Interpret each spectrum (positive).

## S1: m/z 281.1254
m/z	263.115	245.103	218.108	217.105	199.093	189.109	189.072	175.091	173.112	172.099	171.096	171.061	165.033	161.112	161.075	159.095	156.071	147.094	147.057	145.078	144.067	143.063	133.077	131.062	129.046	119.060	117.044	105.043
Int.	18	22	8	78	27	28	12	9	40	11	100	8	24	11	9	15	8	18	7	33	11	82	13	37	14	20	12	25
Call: Losses from the precursor: H2O to 263.115, 2 H2O to 245.103. Fragments with one fitting formula: 119.060 C7H7N2+, 117.044 C7H5N2+. Retention time: 3.3 min.

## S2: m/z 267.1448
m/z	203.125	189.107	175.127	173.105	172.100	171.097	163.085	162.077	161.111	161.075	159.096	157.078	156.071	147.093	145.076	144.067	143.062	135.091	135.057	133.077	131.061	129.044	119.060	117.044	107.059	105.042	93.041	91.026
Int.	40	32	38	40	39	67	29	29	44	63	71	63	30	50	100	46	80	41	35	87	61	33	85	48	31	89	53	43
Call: Fragments with one fitting formula: 145.076 C9H9N2+, 131.061 C8H7N2+, 129.044 C8H5N2+, 119.060 C7H7N2+, 117.044 C7H5N2+. Retention time: 3.4 min.

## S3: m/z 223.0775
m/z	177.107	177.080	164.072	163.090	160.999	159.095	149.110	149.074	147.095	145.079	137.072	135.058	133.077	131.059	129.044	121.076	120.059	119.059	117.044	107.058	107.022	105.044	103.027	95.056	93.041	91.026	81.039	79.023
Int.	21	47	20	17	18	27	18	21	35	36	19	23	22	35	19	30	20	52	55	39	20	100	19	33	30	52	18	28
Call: Unassigned. Retention time: 3.3 min.

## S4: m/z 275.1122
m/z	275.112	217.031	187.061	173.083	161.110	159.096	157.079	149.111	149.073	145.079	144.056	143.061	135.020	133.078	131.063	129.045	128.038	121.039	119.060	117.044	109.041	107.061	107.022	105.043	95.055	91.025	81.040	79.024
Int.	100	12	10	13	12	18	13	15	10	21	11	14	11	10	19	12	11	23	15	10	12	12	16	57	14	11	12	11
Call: Tentative composition C11H16N4NaO3+. Retention time: 3.4 min.

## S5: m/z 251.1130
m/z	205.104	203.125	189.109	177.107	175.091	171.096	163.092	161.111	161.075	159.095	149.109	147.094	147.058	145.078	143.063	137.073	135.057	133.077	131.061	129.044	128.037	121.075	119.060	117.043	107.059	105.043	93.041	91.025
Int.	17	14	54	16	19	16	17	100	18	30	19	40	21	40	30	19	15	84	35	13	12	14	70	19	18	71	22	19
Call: Fragments with one fitting formula: 129.044 C8H5N2+, 119.060 C7H7N2+. Retention time: 3.3 min.

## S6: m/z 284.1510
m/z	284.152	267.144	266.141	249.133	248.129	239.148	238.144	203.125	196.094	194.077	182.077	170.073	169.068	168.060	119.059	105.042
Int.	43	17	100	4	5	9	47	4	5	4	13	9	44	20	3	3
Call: Losses from the precursor: H2O to 266.141, CH2O2 to 238.144. Retention time: 3.3 min.

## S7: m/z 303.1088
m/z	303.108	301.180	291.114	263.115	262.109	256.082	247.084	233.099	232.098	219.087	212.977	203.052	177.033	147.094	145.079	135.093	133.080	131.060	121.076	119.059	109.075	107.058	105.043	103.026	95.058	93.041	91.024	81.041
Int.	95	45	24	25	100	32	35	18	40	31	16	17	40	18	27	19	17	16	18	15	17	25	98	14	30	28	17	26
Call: Fragments with one fitting formula: 131.060 C8H7N2+, 121.076 C7H9N2+. Retention time: 3.4 min.

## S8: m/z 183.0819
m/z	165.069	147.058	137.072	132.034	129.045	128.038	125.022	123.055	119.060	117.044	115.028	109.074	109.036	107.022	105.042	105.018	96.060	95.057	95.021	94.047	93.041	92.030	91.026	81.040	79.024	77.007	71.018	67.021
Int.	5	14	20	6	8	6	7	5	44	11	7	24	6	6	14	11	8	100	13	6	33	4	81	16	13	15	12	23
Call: Not annotated. Retention time: 3.3 min.

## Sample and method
Species: Cortinarius cacaocolor
Mass spectrometer: impact HD
Study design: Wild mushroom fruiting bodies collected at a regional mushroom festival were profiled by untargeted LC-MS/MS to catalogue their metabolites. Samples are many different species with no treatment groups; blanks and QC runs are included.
Extract: methanol
Setting: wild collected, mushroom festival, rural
Material: mushroom fruiting body tissue
Data set: Mount Pisgah Mushrooms 2019 Samples
